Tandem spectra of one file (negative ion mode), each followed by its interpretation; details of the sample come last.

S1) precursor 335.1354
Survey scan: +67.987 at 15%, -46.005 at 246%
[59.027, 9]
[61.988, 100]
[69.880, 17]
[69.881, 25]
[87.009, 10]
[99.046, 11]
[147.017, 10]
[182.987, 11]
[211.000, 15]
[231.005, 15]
Ion formula probably C14H23O9-. Another ion of the same compound would help confirm this. Some main peaks are unassigned, so the spectrum may be mixed. Observed at 458 s. Energy setting: 30.

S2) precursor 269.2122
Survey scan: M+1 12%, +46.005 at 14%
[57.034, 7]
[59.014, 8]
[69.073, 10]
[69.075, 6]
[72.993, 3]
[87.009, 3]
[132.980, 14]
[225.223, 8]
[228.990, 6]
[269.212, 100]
Ion formula probably C16H29O3-. Observed at 461 s. Energy setting: 30.

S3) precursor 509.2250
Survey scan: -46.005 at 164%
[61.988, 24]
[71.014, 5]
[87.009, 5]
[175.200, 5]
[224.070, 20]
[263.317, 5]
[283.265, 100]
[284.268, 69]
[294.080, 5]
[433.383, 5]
Low-mass fragments fit 87.009 C3H3O3-, 71.014 C3H3O2-. Observed at 470 s. Energy setting: 30.

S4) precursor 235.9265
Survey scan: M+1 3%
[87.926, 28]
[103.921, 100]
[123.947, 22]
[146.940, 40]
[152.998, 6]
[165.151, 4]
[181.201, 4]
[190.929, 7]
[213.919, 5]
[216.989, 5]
Likely inorganic or metal-containing ion. Confidence 0.80. Observed at 493 s. Energy setting: 30.

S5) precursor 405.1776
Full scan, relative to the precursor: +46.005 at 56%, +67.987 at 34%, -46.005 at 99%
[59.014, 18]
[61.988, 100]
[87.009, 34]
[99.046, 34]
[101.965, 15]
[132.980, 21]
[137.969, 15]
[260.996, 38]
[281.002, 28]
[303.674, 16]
Low-mass fragments fit 87.009 C3H3O3-, 59.014 C2H3O2-. Observed at 495 s. Energy setting: 30.

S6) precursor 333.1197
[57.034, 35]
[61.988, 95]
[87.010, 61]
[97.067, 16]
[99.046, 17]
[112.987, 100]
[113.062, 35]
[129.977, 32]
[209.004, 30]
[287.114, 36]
Ion formula probably C14H21O9-. Another ion of the same compound would help confirm this. The spectrum may be mixed. Observed at 530 s. Energy setting: 30.

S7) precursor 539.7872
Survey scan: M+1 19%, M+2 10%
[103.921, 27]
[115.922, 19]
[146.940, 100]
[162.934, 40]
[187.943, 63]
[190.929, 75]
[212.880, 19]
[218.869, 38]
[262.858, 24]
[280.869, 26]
Likely inorganic or metal-containing ion. Confidence 0.80. Observed at 582 s. Energy setting: 30.

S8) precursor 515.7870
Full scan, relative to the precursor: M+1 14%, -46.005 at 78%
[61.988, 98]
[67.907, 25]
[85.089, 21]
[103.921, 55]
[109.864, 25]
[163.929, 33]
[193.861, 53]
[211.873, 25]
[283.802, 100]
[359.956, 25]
Likely inorganic or metal-containing ion. Confidence 0.65. Observed at 582 s. Energy setting: 30.

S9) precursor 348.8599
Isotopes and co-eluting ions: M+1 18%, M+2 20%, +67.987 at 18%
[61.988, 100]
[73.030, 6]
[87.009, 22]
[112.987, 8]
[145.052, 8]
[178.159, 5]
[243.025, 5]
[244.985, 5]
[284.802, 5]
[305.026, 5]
Low-mass fragments fit 87.009 C3H3O3-, 73.030 C3H5O2-. Observed at 582 s. Energy setting: 30.

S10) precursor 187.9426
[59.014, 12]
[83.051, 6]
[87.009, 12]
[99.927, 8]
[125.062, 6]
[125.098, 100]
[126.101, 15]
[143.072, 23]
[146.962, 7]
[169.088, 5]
Not annotated. The spectrum may be mixed. Observed at 585 s. Energy setting: 30.

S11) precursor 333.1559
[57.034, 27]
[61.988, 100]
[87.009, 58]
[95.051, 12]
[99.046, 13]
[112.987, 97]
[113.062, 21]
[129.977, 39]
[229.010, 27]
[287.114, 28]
Low-mass fragments fit 87.009 C3H3O3-, 57.034 C3H5O-. The spectrum may be mixed. Observed at 585 s. Energy setting: 30.

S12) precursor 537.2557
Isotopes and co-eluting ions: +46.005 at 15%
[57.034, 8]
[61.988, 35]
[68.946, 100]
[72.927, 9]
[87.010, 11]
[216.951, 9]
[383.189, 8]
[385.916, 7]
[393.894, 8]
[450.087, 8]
Low-mass fragments fit 87.010 C3H3O3-, 57.034 C3H5O-. Observed at 632 s. Energy setting: 30.

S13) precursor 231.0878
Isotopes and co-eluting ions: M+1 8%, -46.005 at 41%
[59.014, 14] = C2H3O2-
[87.009, 23] = C3H3O3-
[99.927, 28]
[115.922, 34]
[116.930, 14]
[143.072, 33] = C7H11O3- (loss of C3H4O3)
[144.924, 12]
[184.951, 12]
[213.078, 24] = C10H13O5- (loss of H2O)
[231.088, 100] = C10H15O6- precursor
Composition C10H15O6-; not identified further. Confidence 0.99. Observed at 638 s. Energy setting: 30.

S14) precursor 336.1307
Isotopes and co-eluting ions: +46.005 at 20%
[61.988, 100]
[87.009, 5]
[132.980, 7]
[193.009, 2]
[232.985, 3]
Formula candidates: C13H22NO9- (score 0.75, explains 51%). Observed at 639 s. Energy setting: 30.

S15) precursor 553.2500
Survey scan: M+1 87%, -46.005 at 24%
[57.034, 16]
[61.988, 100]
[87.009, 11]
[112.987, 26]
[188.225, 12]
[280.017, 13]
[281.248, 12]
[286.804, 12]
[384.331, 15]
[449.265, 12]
Low-mass fragments fit 87.009 C3H3O3-, 57.034 C3H5O-. Observed at 642 s. Energy setting: 30.

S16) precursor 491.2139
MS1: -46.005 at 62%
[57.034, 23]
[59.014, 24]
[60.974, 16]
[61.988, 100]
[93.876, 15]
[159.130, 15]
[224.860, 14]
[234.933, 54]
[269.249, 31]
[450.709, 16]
Low-mass fragments fit 59.014 C2H3O2-, 57.034 C3H5O-. Observed at 645 s. Energy setting: 30.

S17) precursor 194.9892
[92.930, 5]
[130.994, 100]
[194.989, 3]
Formula candidates: C5H8O4PS- (score 0.20, explains 62%). Observed at 673 s. Energy setting: 30.

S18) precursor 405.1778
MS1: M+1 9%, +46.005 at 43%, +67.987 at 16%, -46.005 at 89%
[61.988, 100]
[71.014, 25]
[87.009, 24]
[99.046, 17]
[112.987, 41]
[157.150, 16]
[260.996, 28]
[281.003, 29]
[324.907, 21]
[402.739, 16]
Low-mass fragments fit 87.009 C3H3O3-, 71.014 C3H3O2-. Observed at 698 s. Energy setting: 30.

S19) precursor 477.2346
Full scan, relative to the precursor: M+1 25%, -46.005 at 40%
[57.034, 20] = C3H5O-
[59.014, 23] = C2H3O2-
[61.988, 100]
[75.009, 14] = C2H3O3-
[87.009, 85] = C3H3O3-
[97.067, 58] = C6H9O-
[99.046, 29] = C5H7O2-
[113.062, 27]
[359.090, 14]
[367.358, 15]
Ion formula probably C22H37O11-. This spectrum alone may not be enough to confirm it. Confidence 0.79. Observed at 711 s. Energy setting: 30.

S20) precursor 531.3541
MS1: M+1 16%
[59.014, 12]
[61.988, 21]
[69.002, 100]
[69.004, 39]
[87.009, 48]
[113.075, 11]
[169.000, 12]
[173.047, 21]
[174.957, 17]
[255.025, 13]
Low-mass fragments fit 87.009 C3H3O3-, 59.014 C2H3O2-. Observed at 714 s. Energy setting: 30.

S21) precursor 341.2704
[59.014, 10] = C2H3O2-
[68.927, 15]
[68.930, 9]
[75.009, 84] = C2H3O3-
[87.009, 9] = C3H3O3-
[99.010, 100] = C4H3O3-
[99.046, 7]
[216.990, 15]
[236.996, 16]
[283.264, 19] = C18H35O2- (loss of C2H2O2)
Ion formula probably C20H37O4-. Confidence 0.76. The spectrum may be mixed. Observed at 717 s. Energy setting: 30.

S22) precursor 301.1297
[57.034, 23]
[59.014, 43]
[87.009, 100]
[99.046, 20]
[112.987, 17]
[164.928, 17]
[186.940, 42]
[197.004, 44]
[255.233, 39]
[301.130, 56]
Ion formula probably C14H21O7-. The spectrum may be mixed. Observed at 725 s. Energy setting: 30.

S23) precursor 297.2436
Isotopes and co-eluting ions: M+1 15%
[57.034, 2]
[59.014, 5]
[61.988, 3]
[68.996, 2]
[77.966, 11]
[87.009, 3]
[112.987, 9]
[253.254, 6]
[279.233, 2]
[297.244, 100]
Composition C18H33O3-; not identified further. Observed at 746 s. Energy setting: 30.

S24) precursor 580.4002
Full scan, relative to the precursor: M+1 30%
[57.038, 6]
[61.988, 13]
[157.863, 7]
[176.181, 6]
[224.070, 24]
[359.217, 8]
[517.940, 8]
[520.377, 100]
Formula candidates: C29H59NO8P- (score 0.73, explains 59%). Under C29H59NO8P-: assigned ions: 520.377 C27H55NO6P-, 224.070 C7H15NO5P-. Observed at 751 s. Energy setting: 30.

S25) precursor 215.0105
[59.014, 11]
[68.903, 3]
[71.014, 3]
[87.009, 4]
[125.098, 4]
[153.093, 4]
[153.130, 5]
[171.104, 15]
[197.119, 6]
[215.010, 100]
Low-mass fragments fit 87.009 C3H3O3-, 71.014 C3H3O2-, 59.014 C2H3O2-. The spectrum may be mixed. Observed at 776 s. Energy setting: 30.

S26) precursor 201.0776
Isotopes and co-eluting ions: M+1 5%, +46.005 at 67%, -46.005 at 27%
[57.034, 19] = C3H5O-
[59.014, 16] = C2H3O2-
[87.009, 100] = C3H3O3-
[99.046, 14] = C5H7O2-
[113.062, 31]
[127.041, 16] = C6H7O3- (loss of C3H6O2)
[139.114, 32]
[157.088, 14] = C8H13O3- (loss of CO2)
[183.103, 16]
[201.078, 52] = C9H13O5- precursor
Ion formula probably C9H13O5-. Confidence 0.85. Observed at 783 s. Energy setting: 30.

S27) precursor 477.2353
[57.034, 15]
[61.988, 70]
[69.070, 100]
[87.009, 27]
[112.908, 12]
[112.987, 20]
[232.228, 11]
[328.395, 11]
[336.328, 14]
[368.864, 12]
Low-mass fragments fit 87.009 C3H3O3-, 57.034 C3H5O-. The spectrum may be mixed. Observed at 796 s. Energy setting: 30.

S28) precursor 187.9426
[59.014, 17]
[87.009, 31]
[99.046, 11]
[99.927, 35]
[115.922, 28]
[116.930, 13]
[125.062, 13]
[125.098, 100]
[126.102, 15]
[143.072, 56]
Unknown. Observed at 814 s. Energy setting: 30.

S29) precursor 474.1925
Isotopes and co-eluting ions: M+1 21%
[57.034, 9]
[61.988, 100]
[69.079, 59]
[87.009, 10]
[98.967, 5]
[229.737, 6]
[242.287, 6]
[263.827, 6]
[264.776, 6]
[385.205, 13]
Low-mass fragments fit 87.009 C3H3O3-, 57.034 C3H5O-. Observed at 814 s. Energy setting: 30.

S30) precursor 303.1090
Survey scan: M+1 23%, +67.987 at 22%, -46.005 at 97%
[57.034, 45] = C3H5O-
[59.014, 47] = C2H3O2-
[68.948, 100]
[68.950, 48]
[87.009, 98] = C3H3O3-
[97.067, 31]
[99.046, 23] = C5H7O2-
[155.072, 22] = C8H11O3-
[257.104, 23] = C12H17O6- (loss of CH2O2)
[303.109, 51] = C13H19O8- precursor
Ion formula probably C13H19O8-. Confidence 0.58. Observed at 875 s. Energy setting: 30.

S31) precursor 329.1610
[57.035, 15] = C3H5O-
[59.014, 62] = C2H3O2-
[61.988, 19]
[71.014, 20] = C3H3O2-
[87.009, 100] = C3H3O3-
[97.067, 25] = C6H9O-
[99.046, 28] = C5H7O2-
[112.987, 27]
[226.993, 17]
[310.995, 19]
Ion formula probably C16H25O7-. Confidence 0.79. The spectrum may be mixed. Observed at 875 s. Energy setting: 30.

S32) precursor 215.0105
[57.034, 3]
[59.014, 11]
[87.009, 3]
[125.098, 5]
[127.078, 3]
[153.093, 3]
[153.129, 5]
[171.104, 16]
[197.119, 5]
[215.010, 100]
Low-mass fragments fit 87.009 C3H3O3-, 59.014 C2H3O2-, 57.034 C3H5O-. The spectrum may be mixed. Observed at 883 s. Energy setting: 30.

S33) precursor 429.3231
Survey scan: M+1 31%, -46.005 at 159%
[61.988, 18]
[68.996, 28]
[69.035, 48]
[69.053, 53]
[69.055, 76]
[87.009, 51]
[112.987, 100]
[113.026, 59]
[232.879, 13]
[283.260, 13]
Ion formula probably C24H45O6-. Another ion of the same compound would help confirm this. Observed at 890 s. Energy setting: 30.

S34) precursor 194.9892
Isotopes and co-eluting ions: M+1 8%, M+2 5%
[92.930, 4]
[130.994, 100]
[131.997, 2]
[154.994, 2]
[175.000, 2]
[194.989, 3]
Formula candidates: C5H8O4PS- (score 0.35, explains 62%). Observed at 911 s. Energy setting: 30.

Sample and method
Sample origin: Homo sapiens
Mass spectrometer: Thermo Q Exactive Orbitrap
Strain: MiaPaCa-2
Extract: methanol/MTBE/water lipid extraction (upper MTBE phase)
Material: pancreatic cancer cells
Sample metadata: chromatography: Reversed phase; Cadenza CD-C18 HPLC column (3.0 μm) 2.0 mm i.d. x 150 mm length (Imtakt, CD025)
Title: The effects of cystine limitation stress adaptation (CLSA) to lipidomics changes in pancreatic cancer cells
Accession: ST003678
